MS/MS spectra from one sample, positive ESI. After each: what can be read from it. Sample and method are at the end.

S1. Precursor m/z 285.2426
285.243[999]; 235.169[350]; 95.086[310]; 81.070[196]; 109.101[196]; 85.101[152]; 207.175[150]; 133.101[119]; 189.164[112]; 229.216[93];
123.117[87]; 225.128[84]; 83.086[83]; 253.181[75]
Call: Best ion formula, uncertain: C17H33O3+. Confidence 0.88. Eluted at 10.0 min.
Peaks:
- 285.243: C17H33O3+ precursor
- 229.216: C14H29O2+ loss of C3H4O
- 207.175: C14H23O+ loss of C3H10O2
- 189.164: C14H21+ loss of C3H12O3
- 133.101: C10H13+ loss of C7H20O3
- 123.117: C9H15+ loss of C8H18O3
- 109.101: C8H13+ loss of C9H20O3
- 95.086: C7H11+ loss of C10H22O3
- 85.101: C6H13+
- 83.086: C6H11+
- 81.070: C6H9+

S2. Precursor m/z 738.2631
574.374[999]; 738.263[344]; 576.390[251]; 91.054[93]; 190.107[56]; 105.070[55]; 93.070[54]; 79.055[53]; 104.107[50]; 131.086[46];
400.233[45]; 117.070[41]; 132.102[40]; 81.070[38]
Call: Fragments with one fitting formula: 105.070 C8H9+, 93.070 C7H9+, 91.054 C7H7+, 79.055 C6H7+. Eluted at 10.1 min.

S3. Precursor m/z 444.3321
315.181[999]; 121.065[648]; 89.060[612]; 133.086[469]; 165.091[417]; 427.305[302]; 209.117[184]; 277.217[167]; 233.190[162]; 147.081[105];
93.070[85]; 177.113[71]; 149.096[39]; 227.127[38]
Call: [M+NH4]+ of C24H42O6, probably CC(C)(C)CC(C)(C)c1ccc(OCCOCCOCCOCCOCCO)cc1. Confidence 0.76. Eluted at 10.3 min.
Peaks:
- 427.305: C24H43O6+ loss of NH3
- 315.181: C16H27O6+ (piece *c1ccc(OCCOCCOCCOCCOCCO)cc1)
- 233.190: C16H25O+ (piece *CCOc1ccc(C(C)(C)CC(C)(C)C)cc1)
- 209.117: C12H17O3+
- 165.091: C10H13O2+
- 147.081: C10H11O+
- 121.065: C8H9O+
- 93.070: C7H9+
Chance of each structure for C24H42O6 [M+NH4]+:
- CC(C)(C)CC(C)(C)c1ccc(OCCOCCOCCOCCOCCO)cc1 (0.76)
- not listed (0.24)

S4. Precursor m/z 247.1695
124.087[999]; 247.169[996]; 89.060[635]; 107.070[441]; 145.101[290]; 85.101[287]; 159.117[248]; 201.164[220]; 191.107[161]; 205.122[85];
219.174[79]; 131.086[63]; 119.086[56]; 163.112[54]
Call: Ion formula C16H23O2+; adduct and structure open. Confidence 1.00. Eluted at 10.3 min.
Peaks:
- 247.169: C16H23O2+ precursor
- 219.174: C15H23O+ loss of CO
- 205.122: C13H17O2+ loss of C3H6
- 201.164: C15H21+ loss of CH2O2
- 191.107: C12H15O2+ loss of C4H8
- 163.112: C11H15O+ loss of C5H8O
- 159.117: C12H15+ loss of C4H8O2
- 145.101: C11H13+ loss of C5H10O2
- 131.086: C10H11+ loss of C6H12O2
- 119.086: C9H11+ loss of C7H12O2
- 85.101: C6H13+ loss of C10H10O2

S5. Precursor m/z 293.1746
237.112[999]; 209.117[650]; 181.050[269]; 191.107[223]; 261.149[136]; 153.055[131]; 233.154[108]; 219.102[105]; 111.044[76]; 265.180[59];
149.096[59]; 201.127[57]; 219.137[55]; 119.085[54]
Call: Likely formula C17H24O4 ([M+H]+, ion C17H25O4+). Confidence 0.80. Eluted at 10.0 min.
Peaks:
- 265.180: C16H25O3+ loss of CO
- 261.149: C16H21O3+ loss of CH4O
- 237.112: C13H17O4+ loss of C4H8
- 233.154: C15H21O2+ loss of C2H4O2
- 219.137: C14H19O2+ loss of C3H6O2
- 219.102: C13H15O3+ loss of C4H10O
- 209.117: C12H17O3+ loss of C5H8O
- 201.127: C14H17O+ loss of C3H8O3
- 191.107: C12H15O2+ loss of C5H10O2
- 181.050: C9H9O4+ loss of C8H16
- 153.055: C8H9O3+ loss of C9H16O
- 149.096: C10H13O+ loss of C7H12O3
- 119.085: C9H11+ loss of C8H14O4
- 111.044: C6H7O2+ loss of C11H18O2

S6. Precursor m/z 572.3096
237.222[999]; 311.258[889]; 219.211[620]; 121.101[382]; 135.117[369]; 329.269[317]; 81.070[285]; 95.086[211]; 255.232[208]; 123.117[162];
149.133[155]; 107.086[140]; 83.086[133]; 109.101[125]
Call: Probably SQMG 16:1, C25H46O11S, as [M+NH4]+. Confidence 0.79. Eluted at 10.4 min.
Peaks:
- 329.269: C19H37O4+
- 311.258: C19H35O3+
- 255.232: C16H31O2+
- 237.222: C16H29O+
- 219.211: C16H27+
- 149.133: C11H17+
- 135.117: C10H15+
- 123.117: C9H15+
- 121.101: C9H13+
- 109.101: C8H13+
- 107.086: C8H11+
- 95.086: C7H11+
- 83.086: C6H11+
- 81.070: C6H9+

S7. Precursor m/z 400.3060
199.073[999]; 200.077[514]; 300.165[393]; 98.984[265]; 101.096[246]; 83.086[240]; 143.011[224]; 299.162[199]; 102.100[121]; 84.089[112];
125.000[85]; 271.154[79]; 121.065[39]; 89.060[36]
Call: Likely formula C22H38O5 ([M+NH4]+, ion C22H42NO5+). Some main peaks are unassigned, so the spectrum may be mixed. Eluted at 10.3 min.

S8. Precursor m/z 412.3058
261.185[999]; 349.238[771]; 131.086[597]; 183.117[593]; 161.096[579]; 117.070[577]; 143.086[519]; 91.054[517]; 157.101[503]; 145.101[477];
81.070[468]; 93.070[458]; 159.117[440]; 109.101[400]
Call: Best ion formula, uncertain: C23H42NO5+. Confidence 0.53. Eluted at 10.3 min.
Peaks:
- 349.238: C21H33O4+ loss of C2H9NO
- 183.117: C14H15+
- 161.096: C11H13O+
- 159.117: C12H15+
- 157.101: C12H13+
- 145.101: C11H13+
- 143.086: C11H11+
- 131.086: C10H11+
- 117.070: C9H9+
- 109.101: C8H13+
- 93.070: C7H9+
- 91.054: C7H7+
- 81.070: C6H9+

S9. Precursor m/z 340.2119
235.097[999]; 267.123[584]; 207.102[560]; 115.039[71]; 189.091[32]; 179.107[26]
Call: Best ion formula, uncertain: C18H30NO5+. Confidence 0.51. Eluted at 10.2 min.
Peaks:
- 267.123: C14H19O5+ loss of C4H11N
- 207.102: C12H15O3+ loss of C6H15NO2
- 115.039: C5H7O3+

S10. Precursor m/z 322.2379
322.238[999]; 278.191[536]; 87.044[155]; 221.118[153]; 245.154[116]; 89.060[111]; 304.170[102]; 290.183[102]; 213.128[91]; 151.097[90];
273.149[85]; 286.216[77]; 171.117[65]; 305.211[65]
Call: Likely formula C19H28O3 ([M+NH4]+, ion C19H32NO3+). Eluted at 10.3 min.

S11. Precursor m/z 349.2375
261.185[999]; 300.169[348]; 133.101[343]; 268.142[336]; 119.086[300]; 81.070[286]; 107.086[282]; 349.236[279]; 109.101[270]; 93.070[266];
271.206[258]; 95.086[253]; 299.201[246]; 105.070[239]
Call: Likely formula C21H32O4 ([M+H]+, ion C21H33O4+). Confidence 0.71. Eluted at 10.3 min.
Peaks:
- 349.236: C21H33O4+ precursor
- 299.201: C20H27O2+ loss of CH6O2
- 271.206: C19H27O+ loss of C2H6O3
- 261.185: C17H25O2+ loss of C4H8O2
- 133.101: C10H13+
- 119.086: C9H11+
- 109.101: C8H13+
- 107.086: C8H11+
- 105.070: C8H9+
- 95.086: C7H11+
- 93.070: C7H9+
- 81.070: C6H9+

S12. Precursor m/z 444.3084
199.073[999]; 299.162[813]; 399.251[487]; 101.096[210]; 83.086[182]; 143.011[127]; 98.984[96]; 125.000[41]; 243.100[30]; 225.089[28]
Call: Likely formula C20H43O7P ([M+NH4]+, ion C20H47NO7P+). Confidence 0.84. Eluted at 10.3 min.
Peaks:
- 399.251: C18H40O7P+ loss of C2H7N
- 299.162: C12H28O6P+ loss of C8H19NO
- 199.073: C6H16O5P+
- 143.011: C2H8O5P+
- 125.000: C2H6O4P+
- 101.096: C6H13O+
- 98.984: H4O4P+
- 83.086: C6H11+
Chance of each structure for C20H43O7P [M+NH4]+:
- CCCCCCOCCOP(=O)(OCCOCCCC)OCCOCCCC (in silico) (0.10)
- not listed (0.90)

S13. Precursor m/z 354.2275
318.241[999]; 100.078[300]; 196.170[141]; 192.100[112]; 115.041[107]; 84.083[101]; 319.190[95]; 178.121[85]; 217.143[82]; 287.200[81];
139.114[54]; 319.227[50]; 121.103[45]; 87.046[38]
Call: Best ion formula, uncertain: C19H32NO5+. This scan alone may not settle the call. Some main peaks are unassigned, so the spectrum may be mixed. Eluted at 10.4 min.

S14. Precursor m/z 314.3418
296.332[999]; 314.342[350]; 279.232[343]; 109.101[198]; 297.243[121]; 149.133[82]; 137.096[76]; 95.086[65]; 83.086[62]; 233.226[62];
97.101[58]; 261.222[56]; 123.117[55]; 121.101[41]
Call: Probably SPB 20:0;O, C20H43NO, as [M+H]+. Confidence 0.72. Eluted at 10.1 min.
Peaks:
- 314.342: C20H44NO+ precursor
- 296.332: C20H42N+ loss of H2O
- 123.117: C9H15+ loss of C11H29NO
- 109.101: C8H13+
- 97.101: C7H13+
- 95.086: C7H11+
- 83.086: C6H11+

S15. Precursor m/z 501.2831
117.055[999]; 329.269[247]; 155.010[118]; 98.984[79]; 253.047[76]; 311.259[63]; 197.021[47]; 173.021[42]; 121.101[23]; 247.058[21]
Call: A weak lead: LPG 16:0;O, C22H45O10P, [M+H]+. Confidence 0.62. Eluted at 10.1 min.
Peaks:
- 329.269: C19H37O4+ loss of C3H9O6P
- 311.259: C19H35O3+ loss of C3H11O7P
- 253.047: C8H14O7P+
- 197.021: C5H10O6P+
- 173.021: C3H10O6P+
- 155.010: C3H8O5P+
- 117.055: C5H9O3+
- 98.984: H4O4P+

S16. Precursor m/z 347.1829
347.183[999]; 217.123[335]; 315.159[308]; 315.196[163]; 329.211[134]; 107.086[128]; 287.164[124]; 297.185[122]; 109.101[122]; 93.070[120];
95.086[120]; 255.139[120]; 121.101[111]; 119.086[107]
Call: Best ion formula, uncertain: C18H28NaO5+. This scan alone may not settle the call. Confidence 0.73. Eluted at 10.0 min.
Peaks:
- 347.183: C18H28NaO5+ precursor
- 287.164: C18H23O3+ loss of H5NaO2
- 255.139: C17H19O2+ loss of CH9NaO3
- 217.123: C14H17O2+ loss of C4H11NaO3
- 121.101: C9H13+
- 119.086: C9H11+
- 109.101: C8H13+
- 107.086: C8H11+
- 95.086: C7H11+
- 93.070: C7H9+

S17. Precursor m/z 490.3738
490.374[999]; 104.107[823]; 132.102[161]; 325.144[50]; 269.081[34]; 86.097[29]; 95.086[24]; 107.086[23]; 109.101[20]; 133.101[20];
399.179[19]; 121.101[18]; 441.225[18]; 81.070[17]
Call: [M+H]+ of C26H51NO7; a weak lead is LDGCC 16:0, CCCCCCCCCCCCCCCC(=O)OCC(O)COC(OCC[N+](C)(C)C)C(=O)[O-] or something close to it. Confidence 0.68. Eluted at 10.0 min.
Peaks:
- 490.374: C26H52NO7+ precursor
- 132.102: C6H14NO2+
- 104.107: C5H14NO+
Chance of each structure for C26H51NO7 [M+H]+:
- LDGCC 16:0, CCCCCCCCCCCCCCCC(=O)OCC(O)COC(OCC[N+](C)(C)C)C(=O)[O-] (0.68)
- not listed (0.32)

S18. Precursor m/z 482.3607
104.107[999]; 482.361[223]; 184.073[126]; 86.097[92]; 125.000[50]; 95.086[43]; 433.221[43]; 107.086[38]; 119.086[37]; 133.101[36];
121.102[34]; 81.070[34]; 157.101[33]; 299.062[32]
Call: Probably LPC O-16:0, C24H52NO6P, as [M+H]+. Confidence 0.78. Eluted at 10.2 min.
Peaks:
- 482.361: C24H53NO6P+ precursor
- 184.073: C5H15NO4P+
- 125.000: C2H6O4P+
- 104.107: C5H14NO+
- 95.086: C7H11+
- 86.097: C5H12N+

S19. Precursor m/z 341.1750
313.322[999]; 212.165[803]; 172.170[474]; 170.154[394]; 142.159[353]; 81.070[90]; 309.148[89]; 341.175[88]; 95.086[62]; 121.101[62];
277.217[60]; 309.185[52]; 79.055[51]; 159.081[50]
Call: Best ion formula, uncertain: C21H25O4+. May be an in-source fragment. Some main peaks are unassigned, so the spectrum may be mixed. Eluted at 10.5 min.

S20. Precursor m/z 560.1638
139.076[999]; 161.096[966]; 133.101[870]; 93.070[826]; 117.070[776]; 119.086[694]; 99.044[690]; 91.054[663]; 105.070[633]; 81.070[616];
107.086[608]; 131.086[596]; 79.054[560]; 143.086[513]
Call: Fragments with one fitting formula: 143.086 C11H11+, 139.076 C8H11O2+, 133.101 C10H13+, 131.086 C10H11+, 119.086 C9H11+, 117.070 C9H9+, 107.086 C8H11+, 105.070 C8H9+, 99.044 C5H7O2+, 93.070 C7H9+, 91.054 C7H7+, 81.070 C6H9+, 79.054 C6H7+. Commonly read as 91.054 (benzyl or tropylium), though other structures fit. Eluted at 10.1 min.

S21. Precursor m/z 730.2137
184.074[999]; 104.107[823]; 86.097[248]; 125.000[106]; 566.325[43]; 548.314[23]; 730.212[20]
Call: Fragments with one fitting formula: 104.107 C5H14NO+, 86.097 C5H12N+. Commonly read as 104.107 (choline), though other structures fit. Eluted at 10.1 min.

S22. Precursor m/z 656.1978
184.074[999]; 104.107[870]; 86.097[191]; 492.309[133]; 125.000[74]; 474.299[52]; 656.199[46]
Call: Fragments with one fitting formula: 104.107 C5H14NO+, 86.097 C5H12N+. Commonly read as 104.107 (choline), though other structures fit. Eluted at 10.0 min.

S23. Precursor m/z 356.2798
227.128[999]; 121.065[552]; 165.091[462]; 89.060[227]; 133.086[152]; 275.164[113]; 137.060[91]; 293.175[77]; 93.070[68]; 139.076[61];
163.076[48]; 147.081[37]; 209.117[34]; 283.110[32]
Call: Tentatively CC(C)(C)CC(C)(C)c1ccc(OCCOCCOCCO)cc1 (C20H34O4, [M+NH4]+). Confidence 0.62. Eluted at 10.3 min.
Peaks:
- 227.128: C12H19O4+ loss of C8H19N
- 165.091: C10H13O2+ loss of C10H25NO2
- 163.076: C10H11O2+ loss of C10H27NO2
- 139.076: C8H11O2+
- 137.060: C8H9O2+
- 121.065: C8H9O+
- 93.070: C7H9+
Chance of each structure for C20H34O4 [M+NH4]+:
- CC(C)(C)CC(C)(C)c1ccc(OCCOCCOCCO)cc1 (0.62)
- CCCCCC(C)(C)c1ccc(OCCOCCOCCO)cc1 (0.06)
- not listed (0.32)

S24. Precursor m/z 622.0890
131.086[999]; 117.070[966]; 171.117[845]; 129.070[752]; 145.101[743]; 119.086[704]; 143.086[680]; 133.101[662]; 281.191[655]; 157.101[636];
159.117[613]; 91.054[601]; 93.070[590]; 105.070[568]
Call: Tentative formulas, best first: C22H24NO20+ (95% of fragment height). Under C22H24NO20+: assigned ions: 171.117 C13H15+, 159.117 C12H15+, 157.101 C12H13+, 145.101 C11H13+, 143.086 C11H11+, 133.101 C10H13+, 131.086 C10H11+, 129.070 C10H9+, 119.086 C9H11+, 117.070 C9H9+, 105.070 C8H9+, 93.070 C7H9+, 91.054 C7H7+. Eluted at 10.5 min.

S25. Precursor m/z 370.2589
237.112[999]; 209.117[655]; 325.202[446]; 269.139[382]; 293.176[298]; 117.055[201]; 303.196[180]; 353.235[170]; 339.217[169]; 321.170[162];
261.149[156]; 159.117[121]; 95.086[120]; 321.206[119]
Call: Likely formula C20H32O5 ([M+NH4]+, ion C20H36NO5+). This scan alone may not settle the call. Confidence 0.80. Eluted at 10.1 min.
Peaks:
- 339.217: C19H31O5+ loss of CH5N
- 325.202: C18H29O5+ loss of C2H7N
- 321.206: C19H29O4+ loss of CH7NO
- 303.196: C19H27O3+ loss of CH9NO2
- 269.139: C14H21O5+ loss of C6H15N
- 209.117: C12H17O3+ loss of C8H19NO2
- 159.117: C12H15+
- 117.055: C5H9O3+
- 95.086: C7H11+

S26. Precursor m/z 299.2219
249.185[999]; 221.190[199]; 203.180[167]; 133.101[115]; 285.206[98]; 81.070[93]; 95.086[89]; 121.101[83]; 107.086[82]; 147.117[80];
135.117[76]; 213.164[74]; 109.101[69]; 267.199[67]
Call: A weak lead: FA 16:2;O2 methyl ester, C17H30O4, [M+H]+. Confidence 0.54. Eluted at 10.3 min.
Peaks:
- 285.206: C16H29O4+ loss of CH2
- 249.185: C16H25O2+ loss of CH6O2
- 221.190: C15H25O+ loss of C2H6O3
- 213.164: C16H21+ loss of CH10O4
- 203.180: C15H23+ loss of C2H8O4
- 147.117: C11H15+ loss of C6H16O4
- 135.117: C10H15+ loss of C7H16O4
- 133.101: C10H13+ loss of C7H18O4
- 121.101: C9H13+ loss of C8H18O4
- 109.101: C8H13+ loss of C9H18O4
- 107.086: C8H11+ loss of C9H20O4
- 95.086: C7H11+
- 81.070: C6H9+

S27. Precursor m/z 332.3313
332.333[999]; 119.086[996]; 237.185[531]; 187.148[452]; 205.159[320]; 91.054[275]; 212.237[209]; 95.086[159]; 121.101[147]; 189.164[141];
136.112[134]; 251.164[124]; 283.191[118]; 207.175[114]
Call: Best ion formula, uncertain: C23H42N+. Confidence 0.72. Eluted at 10.0 min.
Peaks:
- 332.333: C23H42N+ precursor
- 212.237: C14H30N+ loss of C9H12
- 189.164: C14H21+ loss of C9H21N
- 136.112: C9H14N+ loss of C14H28
- 121.101: C9H13+
- 119.086: C9H11+
- 95.086: C7H11+
- 91.054: C7H7+

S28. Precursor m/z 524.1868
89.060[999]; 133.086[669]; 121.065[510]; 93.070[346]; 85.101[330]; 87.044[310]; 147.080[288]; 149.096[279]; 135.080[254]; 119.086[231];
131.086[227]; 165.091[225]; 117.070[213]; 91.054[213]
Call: Fragments with one fitting formula: 149.096 C10H13O+, 135.080 C9H11O+, 133.086 C6H13O3+, 131.086 C10H11+, 121.065 C8H9O+, 119.086 C9H11+, 117.070 C9H9+, 93.070 C7H9+, 91.054 C7H7+, 89.060 C4H9O2+, 87.044 C4H7O2+, 85.101 C6H13+. Commonly read as 133.086 (polyethylene glycol unit), 91.054 (benzyl or tropylium), 89.060 (polyethylene glycol unit), though other structures fit. Eluted at 10.4 min.

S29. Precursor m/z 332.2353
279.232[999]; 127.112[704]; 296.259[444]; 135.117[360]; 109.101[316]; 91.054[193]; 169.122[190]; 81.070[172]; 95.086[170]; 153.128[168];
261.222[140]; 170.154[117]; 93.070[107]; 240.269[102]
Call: Precursor loses HCl to 296.259. Fragments with one fitting formula: 170.154 C10H20NO+, 169.122 C10H17O2+, 153.128 C10H17O+, 135.117 C10H15+, 127.112 C8H15O+, 109.101 C8H13+, 95.086 C7H11+, 93.070 C7H9+, 91.054 C7H7+, 81.070 C6H9+. Commonly read as 91.054 (benzyl or tropylium), though other structures fit. Eluted at 10.3 min.

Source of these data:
Source given for the study: Ocean Environmental Samples
Instrument: Q Exactive
Method: Q Exactive LC-MS
Dataset: 220420 PlumesBlooms EnvMetabOrbi
Keywords: Ocean
